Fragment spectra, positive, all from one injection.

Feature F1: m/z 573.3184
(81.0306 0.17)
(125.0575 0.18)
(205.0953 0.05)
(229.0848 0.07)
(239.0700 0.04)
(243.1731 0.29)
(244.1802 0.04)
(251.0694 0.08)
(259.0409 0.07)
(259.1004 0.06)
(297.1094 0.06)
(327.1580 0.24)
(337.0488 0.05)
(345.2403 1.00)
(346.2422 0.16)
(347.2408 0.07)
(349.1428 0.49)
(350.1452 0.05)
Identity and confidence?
Best ion formula, uncertain: C34H46NaO6+. (p = 0.57). Eluted at 0.7 min.
Peak formulas, by exact mass: 349.1428: C22H21O4+ | 345.2403: C20H34NaO3+ | 327.1580: C20H23O4+ | 297.1094: C16H18NaO4+ | 251.0694: C16H11O3+ | 239.0700: C15H11O3+ | 229.0848: C14H13O3+ | 125.0575: C5H10NaO2+ | 81.0306: C3H6NaO+

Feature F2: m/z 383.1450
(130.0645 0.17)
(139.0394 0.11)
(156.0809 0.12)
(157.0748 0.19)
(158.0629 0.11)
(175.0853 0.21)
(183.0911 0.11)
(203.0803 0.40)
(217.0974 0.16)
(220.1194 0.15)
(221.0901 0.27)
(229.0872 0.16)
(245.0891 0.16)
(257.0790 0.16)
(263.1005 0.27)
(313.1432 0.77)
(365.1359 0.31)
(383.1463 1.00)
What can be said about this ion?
Ion formula C17H23N2O8+; adduct and structure open. This scan alone may not settle the call. Eluted at 0.6 min.

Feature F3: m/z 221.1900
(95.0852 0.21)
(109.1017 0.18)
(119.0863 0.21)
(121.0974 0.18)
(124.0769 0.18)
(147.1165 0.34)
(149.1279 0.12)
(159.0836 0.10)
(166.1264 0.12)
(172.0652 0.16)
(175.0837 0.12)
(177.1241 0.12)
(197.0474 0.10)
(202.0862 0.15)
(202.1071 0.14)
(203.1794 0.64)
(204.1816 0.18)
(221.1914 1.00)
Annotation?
Neutral losses: H2O to 203.1794. By mass alone: 147.1165 C11H15+, 109.1017 C8H13+, 95.0852 C7H11+. Eluted at 0.7 min.

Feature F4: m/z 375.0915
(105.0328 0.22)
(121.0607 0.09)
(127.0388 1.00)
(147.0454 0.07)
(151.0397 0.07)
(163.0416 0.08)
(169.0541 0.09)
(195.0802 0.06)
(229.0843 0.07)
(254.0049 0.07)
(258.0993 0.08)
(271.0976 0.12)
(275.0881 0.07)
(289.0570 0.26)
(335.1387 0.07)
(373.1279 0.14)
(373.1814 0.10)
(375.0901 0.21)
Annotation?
Best ion formula, uncertain: C15H19O11+. This scan alone may not settle the call. (p = 0.78). Eluted at 0.8 min.
Peak formulas, by exact mass: 375.0901: C15H19O11+ precursor | 195.0802: C14H11O+ | 151.0397: C8H7O3+ | 127.0388: C6H7O3+ | 105.0328: C7H5O+

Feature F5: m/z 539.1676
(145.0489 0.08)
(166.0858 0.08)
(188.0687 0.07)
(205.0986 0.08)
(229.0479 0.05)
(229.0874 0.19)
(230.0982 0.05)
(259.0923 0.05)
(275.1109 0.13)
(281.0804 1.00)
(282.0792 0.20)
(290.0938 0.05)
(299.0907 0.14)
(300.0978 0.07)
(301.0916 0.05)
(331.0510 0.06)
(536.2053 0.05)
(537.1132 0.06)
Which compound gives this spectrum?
Best ion formula, uncertain: C30H28NaO8+. (p = 0.87). Eluted at 0.7 min.
Peak formulas, by exact mass: 301.0916: C13H17O8+ | 299.0907: C17H15O5+ | 281.0804: C17H13O4+ | 229.0479: C11H10NaO4+ | 145.0489: C6H9O4+

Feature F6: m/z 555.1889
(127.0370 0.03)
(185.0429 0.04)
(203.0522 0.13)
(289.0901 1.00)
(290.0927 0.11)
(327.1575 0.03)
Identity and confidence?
Best ion formula, uncertain: C20H36NaO16+. (p = 0.78). Eluted at 0.6 min.
Peak formulas, by exact mass: 289.0901: C10H18NaO8+ | 203.0522: C6H12NaO6+ | 185.0429: C6H10NaO5+

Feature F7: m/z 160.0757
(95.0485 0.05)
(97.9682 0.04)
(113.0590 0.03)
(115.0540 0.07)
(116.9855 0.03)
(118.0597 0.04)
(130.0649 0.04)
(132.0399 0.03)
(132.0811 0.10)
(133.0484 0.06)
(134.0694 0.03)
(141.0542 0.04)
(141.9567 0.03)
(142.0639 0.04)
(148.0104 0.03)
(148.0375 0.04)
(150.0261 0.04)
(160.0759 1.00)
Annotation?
Ion C10H10NO+, likely [M+H]+ of C10H9NO; structure open. Eluted at 0.7 min.

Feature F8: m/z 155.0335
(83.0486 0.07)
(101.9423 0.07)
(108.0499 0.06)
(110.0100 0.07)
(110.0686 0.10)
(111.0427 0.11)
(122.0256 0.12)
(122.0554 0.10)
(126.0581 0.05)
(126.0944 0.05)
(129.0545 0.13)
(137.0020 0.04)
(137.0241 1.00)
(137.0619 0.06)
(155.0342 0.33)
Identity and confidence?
Ion C7H7O4+, likely [M+H]+ of C7H6O4; structure open. This scan alone may not settle the call. (p = 0.92). Eluted at 0.8 min.
Candidates for C7H6O4 [M+H]+, with the chance of each: 2,5-dihydroxybenzoic acid, O=C(O)c1cc(O)ccc1O: 31% | 2,4-Dihydroxybenzoic acid, O=C(O)c1ccc(O)cc1O: 3% | other: 66%
Peak formulas, by exact mass: 155.0342: C7H7O4+ precursor | 137.0241: C7H5O3+ (loss of H2O) | 83.0486: C5H7O+ (loss of C2O3)

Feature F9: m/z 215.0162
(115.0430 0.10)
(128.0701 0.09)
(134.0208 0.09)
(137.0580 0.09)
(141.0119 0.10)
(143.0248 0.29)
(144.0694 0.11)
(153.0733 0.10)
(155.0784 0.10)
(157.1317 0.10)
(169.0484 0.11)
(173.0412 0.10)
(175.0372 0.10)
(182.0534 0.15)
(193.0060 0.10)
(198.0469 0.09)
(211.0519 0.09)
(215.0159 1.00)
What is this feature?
Unassigned. Eluted at 0.4 min.

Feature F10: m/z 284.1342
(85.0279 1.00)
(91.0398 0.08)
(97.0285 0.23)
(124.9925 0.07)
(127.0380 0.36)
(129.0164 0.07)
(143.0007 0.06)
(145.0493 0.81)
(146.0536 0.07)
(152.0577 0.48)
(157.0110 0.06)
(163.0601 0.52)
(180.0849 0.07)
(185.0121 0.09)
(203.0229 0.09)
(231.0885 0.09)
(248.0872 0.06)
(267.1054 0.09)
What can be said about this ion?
Ion C10H22NO8+, likely [M+NH4]+ of C10H18O8; structure open. This ion alone may not settle the call. (p = 0.86). Eluted at 0.6 min.
Peak formulas, by exact mass: 163.0601: C6H11O5+ | 145.0493: C6H9O4+ | 127.0380: C6H7O3+ | 97.0285: C5H5O2+ | 91.0398: C3H7O3+ | 85.0279: C4H5O2+

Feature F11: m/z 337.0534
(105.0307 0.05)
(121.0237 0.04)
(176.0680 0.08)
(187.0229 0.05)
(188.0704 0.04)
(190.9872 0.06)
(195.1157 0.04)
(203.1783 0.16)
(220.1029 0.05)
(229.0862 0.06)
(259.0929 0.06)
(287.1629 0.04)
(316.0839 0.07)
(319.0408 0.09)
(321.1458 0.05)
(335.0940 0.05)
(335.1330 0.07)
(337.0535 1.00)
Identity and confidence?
Ion formula C13H14NaO9+; adduct and structure open. This ion alone may not settle the call. Eluted at 0.7 min.

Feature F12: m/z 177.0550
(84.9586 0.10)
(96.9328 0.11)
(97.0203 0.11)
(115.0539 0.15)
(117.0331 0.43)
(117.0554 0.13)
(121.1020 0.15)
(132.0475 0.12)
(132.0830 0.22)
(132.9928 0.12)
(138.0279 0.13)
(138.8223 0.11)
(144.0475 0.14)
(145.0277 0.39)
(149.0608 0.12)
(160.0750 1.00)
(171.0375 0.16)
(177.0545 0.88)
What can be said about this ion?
Best ion formula, uncertain: C10H9O3+. Possibly formed in the source. Eluted at 0.7 min.

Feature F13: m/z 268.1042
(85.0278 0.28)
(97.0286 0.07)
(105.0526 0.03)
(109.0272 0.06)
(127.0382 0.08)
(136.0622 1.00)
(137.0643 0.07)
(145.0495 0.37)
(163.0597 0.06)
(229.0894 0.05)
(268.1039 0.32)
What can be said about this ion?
Tentatively Adenosine, Nc1ncnc2c1ncn2C1OC(CO)C(O)C1O (C10H13N5O4, [M+H]+). (p = 0.51). Eluted at 0.4 min.
Candidates for C10H13N5O4 [M+H]+, with the chance of each: Adenosine, Nc1ncnc2c1ncn2C1OC(CO)C(O)C1O: 51% | other: 49%
Peak formulas, by exact mass: 268.1039: C10H14N5O4+ precursor | 145.0495: C6H9O4+ | 136.0622: C5H6N5+ | 127.0382: C6H7O3+ | 97.0286: C5H5O2+ | 85.0278: C4H5O2+

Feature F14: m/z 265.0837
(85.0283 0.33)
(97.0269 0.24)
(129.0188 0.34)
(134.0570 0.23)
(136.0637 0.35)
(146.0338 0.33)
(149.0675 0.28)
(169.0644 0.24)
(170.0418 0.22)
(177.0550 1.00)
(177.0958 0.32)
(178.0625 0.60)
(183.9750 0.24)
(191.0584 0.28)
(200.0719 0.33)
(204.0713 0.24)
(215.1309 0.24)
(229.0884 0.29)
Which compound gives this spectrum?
By mass alone: 129.0188 C5H5O4+, 85.0283 C4H5O2+. Eluted at 0.7 min.

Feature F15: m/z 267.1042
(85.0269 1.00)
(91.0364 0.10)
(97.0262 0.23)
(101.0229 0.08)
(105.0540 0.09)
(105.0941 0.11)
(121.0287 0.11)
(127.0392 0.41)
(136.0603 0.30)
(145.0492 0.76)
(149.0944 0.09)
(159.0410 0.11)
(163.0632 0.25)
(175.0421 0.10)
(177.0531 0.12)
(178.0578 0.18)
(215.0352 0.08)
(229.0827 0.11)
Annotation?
By mass alone: 127.0392 C6H7O3+, 105.0540 C4H9O3+, 101.0229 C4H5O3+. Eluted at 0.6 min.

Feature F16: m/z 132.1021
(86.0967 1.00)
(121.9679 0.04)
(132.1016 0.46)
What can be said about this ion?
Ion C6H14NO2+, likely [M+H]+ of C6H13NO2; structure open. Class: Carboxylic acids and derivatives. This scan alone may not settle the call. (p = 0.93). Eluted at 0.5 min.
Candidates for C6H13NO2 [M+H]+, with the chance of each: Leucine, CC(C)CC(N)C(=O)O: 45% | 2-(propylamino)propanoic acid, CCCNC(C)C(=O)O: 4% | 2-(propan-2-ylamino)propanoic acid, CC(C)NC(C)C(=O)O: 3% | other: 48%
Peak formulas, by exact mass: 132.1016: C6H14NO2+ precursor | 86.0967: C5H12N+ (loss of CH2O2)

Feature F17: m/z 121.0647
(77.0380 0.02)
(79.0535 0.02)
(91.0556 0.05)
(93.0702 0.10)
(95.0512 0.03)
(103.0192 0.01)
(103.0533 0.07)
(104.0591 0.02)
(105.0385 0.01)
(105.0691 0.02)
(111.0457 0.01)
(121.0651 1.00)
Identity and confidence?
Ion formula C8H9O+; adduct and structure open. This scan alone may not settle the call. (p = 0.98). Eluted at 0.5 min.
Peak formulas, by exact mass: 121.0651: C8H9O+ precursor | 103.0533: C8H7+ (loss of H2O) | 93.0702: C7H9+ (loss of CO) | 79.0535: C6H7+ (loss of C2H2O) | 77.0380: C6H5+ (loss of C2H4O)

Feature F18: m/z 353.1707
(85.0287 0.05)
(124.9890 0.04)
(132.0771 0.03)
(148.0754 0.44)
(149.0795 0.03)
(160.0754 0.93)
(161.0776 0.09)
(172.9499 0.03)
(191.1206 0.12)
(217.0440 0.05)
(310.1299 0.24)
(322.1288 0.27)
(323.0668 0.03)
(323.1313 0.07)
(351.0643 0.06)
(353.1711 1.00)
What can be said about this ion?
Tentatively CNCCc1c[nH]c2ccc(OC3OC(CO)C(O)C(O)C3O)cc12 or a related isomer (C17H24N2O6, [M+H]+). (p = 0.62). Eluted at 0.6 min.
Candidates for C17H24N2O6 [M+H]+, with the chance of each: CNCCc1c[nH]c2ccc(OC3OC(CO)C(O)C(O)C3O)cc12: 62% | CNCCc1c[nH]c2cc(OC3OC(CO)C(O)C(O)C3O)ccc12 (in silico): 3% | other: 35%
Peak formulas, by exact mass: 353.1711: C17H25N2O6+ precursor | 322.1288: C16H20NO6+ (loss of CH5N) | 160.0754: C10H10NO+ | 148.0754: C9H10NO+ | 85.0287: C4H5O2+

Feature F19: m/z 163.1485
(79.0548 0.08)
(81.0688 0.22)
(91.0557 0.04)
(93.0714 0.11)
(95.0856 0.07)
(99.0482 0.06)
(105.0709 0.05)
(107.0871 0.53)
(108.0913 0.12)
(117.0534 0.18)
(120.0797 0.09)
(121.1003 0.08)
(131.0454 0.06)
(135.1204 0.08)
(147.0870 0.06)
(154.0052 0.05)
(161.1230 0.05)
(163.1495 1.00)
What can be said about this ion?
Neutral losses: C3H6 to 121.1003, C5H8 to 95.0856. By mass alone: 95.0856 C7H11+, 79.0548 C6H7+. Eluted at 0.7 min.

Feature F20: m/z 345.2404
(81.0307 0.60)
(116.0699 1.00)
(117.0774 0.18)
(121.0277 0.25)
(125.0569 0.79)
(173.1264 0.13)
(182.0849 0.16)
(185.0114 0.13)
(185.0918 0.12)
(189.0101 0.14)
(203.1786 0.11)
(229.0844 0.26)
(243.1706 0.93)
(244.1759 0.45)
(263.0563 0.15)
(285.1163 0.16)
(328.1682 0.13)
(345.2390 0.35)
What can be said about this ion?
Best ion formula, uncertain: C20H34NaO3+. Eluted at 0.5 min.

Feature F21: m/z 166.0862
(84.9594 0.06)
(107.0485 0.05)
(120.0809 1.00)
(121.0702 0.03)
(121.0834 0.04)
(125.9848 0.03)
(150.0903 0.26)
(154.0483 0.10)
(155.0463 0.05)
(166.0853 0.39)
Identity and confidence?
Ion C9H12NO2+, likely [M+H]+ of C9H11NO2; structure open. This scan alone may not settle the call. (p = 0.85). Eluted at 0.5 min.
Candidates, with the chance of each: Phenylalanine, NC(Cc1ccccc1)C(=O)O as [M+H]+: 23% | Cinnamic acid, O=C(O)C=Cc1ccccc1 as [M+NH4]+: 14% | other: 63%
Peak formulas, by exact mass: 166.0853: C9H12NO2+ precursor | 120.0809: C8H10N+ (loss of CH2O2) | 107.0485: C7H7O+ (loss of C2H5NO)

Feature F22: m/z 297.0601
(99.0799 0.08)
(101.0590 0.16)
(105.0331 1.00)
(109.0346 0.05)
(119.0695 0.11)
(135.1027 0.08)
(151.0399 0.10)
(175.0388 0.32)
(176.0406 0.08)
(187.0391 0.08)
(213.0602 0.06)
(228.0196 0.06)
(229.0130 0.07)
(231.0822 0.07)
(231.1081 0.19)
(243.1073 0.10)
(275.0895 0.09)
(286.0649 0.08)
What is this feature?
Best ion formula, uncertain: C13H13O8+. This scan alone may not settle the call. (p = 0.80). Eluted at 0.6 min.
Peak formulas, by exact mass: 187.0391: C11H7O3+ | 175.0388: C10H7O3+ | 105.0331: C7H5O+ | 101.0590: C5H9O2+

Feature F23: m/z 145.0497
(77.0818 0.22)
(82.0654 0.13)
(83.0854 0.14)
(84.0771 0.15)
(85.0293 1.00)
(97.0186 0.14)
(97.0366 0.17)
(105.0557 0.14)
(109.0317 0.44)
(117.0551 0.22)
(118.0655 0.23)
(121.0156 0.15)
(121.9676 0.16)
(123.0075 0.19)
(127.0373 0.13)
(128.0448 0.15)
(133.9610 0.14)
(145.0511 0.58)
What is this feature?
Best ion formula, uncertain: C6H9O4+. Eluted at 0.6 min.

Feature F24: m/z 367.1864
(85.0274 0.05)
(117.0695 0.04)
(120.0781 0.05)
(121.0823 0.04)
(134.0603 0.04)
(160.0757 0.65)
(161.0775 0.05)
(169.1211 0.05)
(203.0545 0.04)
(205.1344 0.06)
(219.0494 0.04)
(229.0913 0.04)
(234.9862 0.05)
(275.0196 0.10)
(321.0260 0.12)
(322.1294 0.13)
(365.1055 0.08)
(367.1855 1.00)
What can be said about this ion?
Best ion formula, uncertain: C18H27N2O6+. (p = 0.84). Eluted at 0.6 min.
Candidates for C18H26N2O6 [M+H]+, with the chance of each: CN(C)CCc1c[nH]c2ccc(OC3OC(CO)C(O)C(O)C3O)cc12: 14% | CN(C)CCc1c[nH]c2cccc(OC3(CO)OC(CO)C(O)C3O)c12: 5% | other: 81%
Peak formulas, by exact mass: 367.1855: C18H27N2O6+ precursor | 322.1294: C16H20NO6+ (loss of C2H7N) | 205.1344: C12H17N2O+ | 203.0545: C8H11O6+ | 160.0757: C10H10NO+ | 134.0603: C8H8NO+ | 117.0695: C9H9+ | 85.0274: C4H5O2+

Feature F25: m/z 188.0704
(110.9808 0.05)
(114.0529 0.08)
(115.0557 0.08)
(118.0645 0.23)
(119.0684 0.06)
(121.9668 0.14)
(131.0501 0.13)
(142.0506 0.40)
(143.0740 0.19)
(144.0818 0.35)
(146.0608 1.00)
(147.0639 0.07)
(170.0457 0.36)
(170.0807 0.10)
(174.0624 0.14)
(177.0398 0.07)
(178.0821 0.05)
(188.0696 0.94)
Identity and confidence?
Ion formula C11H10NO2+; adduct and structure open. This scan alone may not settle the call. Eluted at 0.4 min.

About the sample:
Organism: Citrus sinensis
MS platform: maXis 4G
Preparation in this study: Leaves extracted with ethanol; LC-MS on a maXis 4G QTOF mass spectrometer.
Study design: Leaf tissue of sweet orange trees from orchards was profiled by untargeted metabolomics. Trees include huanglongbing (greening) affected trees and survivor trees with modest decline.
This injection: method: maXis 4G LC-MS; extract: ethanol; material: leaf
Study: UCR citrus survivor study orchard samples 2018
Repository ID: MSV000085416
